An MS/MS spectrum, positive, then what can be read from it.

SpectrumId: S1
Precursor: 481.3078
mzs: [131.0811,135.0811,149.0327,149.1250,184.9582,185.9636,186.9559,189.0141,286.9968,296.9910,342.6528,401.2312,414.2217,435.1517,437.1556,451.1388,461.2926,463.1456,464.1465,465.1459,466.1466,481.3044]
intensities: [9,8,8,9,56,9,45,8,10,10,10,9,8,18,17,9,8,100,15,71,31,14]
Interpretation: Ion formula probably C27H42N2NaO4+. Another ion of the same compound would help confirm this. Much of the strong signal is not assigned to this ion. Retention time: 4.9 min.

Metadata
Sample origin: Cyanobacteria
Acquired on: maXis
Study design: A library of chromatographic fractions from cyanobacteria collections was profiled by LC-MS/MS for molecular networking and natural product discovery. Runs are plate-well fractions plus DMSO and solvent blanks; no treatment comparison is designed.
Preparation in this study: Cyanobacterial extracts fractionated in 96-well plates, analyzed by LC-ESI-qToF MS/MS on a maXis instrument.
Method: LC-ESI-qToF MS/MS, maXis
Title: Cyanobacteria
Accession: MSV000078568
